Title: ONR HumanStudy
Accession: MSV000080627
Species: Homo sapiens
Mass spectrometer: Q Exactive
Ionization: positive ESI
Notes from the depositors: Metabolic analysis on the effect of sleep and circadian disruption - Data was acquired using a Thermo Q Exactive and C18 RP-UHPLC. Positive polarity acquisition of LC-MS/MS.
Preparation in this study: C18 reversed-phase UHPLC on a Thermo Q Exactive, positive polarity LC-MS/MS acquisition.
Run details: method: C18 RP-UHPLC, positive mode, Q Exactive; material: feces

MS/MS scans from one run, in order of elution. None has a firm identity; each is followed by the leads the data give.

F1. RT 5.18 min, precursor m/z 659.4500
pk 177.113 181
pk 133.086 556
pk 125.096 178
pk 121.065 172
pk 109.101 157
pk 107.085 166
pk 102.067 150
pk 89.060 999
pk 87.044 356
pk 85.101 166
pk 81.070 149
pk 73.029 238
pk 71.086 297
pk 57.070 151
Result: Tentative formulas, best first: C39H63O8+, score 0.19. Small ions: 109.101 C8H13+, 107.085 C8H11+, 89.060 C4H9O2+, 87.044 C4H7O2+, 85.101 C6H13+, 81.070 C6H9+, 73.029 C3H5O2+, 71.086 C5H11+, 57.070 C4H9+. Commonly read as 89.060 (polyethylene glycol unit), though other structures fit.

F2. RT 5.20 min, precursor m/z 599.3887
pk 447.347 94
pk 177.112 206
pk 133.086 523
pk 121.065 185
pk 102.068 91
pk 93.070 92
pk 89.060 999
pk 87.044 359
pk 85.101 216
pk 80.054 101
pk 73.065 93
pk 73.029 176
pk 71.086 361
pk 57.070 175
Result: Small ions: 93.070 C7H9+, 89.060 C4H9O2+, 87.044 C4H7O2+, 85.101 C6H13+, 73.029 C3H5O2+, 71.086 C5H11+, 57.070 C4H9+. Commonly read as 89.060 (polyethylene glycol unit), though other structures fit.

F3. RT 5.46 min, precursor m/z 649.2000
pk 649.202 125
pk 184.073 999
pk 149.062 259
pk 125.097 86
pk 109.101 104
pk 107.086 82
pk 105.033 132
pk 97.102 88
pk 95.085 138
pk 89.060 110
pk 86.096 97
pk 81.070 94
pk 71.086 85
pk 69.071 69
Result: Small ions: 109.101 C8H13+, 107.086 C8H11+, 97.102 C7H13+, 95.085 C7H11+, 89.060 C4H9O2+, 86.096 C5H12N+, 81.070 C6H9+, 71.086 C5H11+, 69.071 C5H9+.

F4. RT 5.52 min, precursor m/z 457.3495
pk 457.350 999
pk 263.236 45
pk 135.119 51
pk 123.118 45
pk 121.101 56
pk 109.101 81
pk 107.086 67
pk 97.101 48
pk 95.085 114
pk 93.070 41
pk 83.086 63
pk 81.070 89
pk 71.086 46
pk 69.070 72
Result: Tentative composition C26H49O6+. This ion alone may not settle the call.
Assigned peaks: 69.070 C5H9+ | 71.086 C5H11+ | 81.070 C6H9+ | 83.086 C6H11+ | 93.070 C7H9+ | 95.085 C7H11+ | 97.101 C7H13+ | 107.086 C8H11+ | 109.101 C8H13+ | 121.101 C9H13+ | 123.118 C9H15+ | 263.236 C18H31O+ | 457.350 precursor

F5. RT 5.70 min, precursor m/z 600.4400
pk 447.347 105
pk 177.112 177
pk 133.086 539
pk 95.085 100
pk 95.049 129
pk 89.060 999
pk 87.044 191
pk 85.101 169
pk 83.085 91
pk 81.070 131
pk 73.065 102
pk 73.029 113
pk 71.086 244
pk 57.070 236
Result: Small ions: 95.085 C7H11+, 89.060 C4H9O2+, 87.044 C4H7O2+, 85.101 C6H13+, 83.085 C6H11+, 81.070 C6H9+, 73.029 C3H5O2+, 71.086 C5H11+, 57.070 C4H9+. Commonly read as 89.060 (polyethylene glycol unit), though other structures fit.

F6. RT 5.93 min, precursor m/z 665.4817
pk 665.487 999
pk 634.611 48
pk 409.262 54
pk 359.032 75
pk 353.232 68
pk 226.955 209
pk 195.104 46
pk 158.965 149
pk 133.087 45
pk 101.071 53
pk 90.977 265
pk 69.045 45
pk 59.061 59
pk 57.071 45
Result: Small ions: 101.071 C4H9N2O+, 69.045 C3H5N2+, 59.061 C2H7N2+, 57.071 C4H9+.

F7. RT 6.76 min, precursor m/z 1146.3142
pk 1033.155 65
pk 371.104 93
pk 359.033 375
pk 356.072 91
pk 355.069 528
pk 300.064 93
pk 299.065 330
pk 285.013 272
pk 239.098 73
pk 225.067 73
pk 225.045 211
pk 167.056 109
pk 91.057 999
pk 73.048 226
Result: Likely siloxane background ion.

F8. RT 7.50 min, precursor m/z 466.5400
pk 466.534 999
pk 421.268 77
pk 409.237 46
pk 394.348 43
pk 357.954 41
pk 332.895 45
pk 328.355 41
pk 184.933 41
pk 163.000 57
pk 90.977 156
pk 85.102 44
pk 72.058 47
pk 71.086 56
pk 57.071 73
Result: Small ions: 85.102 C6H13+, 71.086 C5H11+, 57.071 C4H9+.
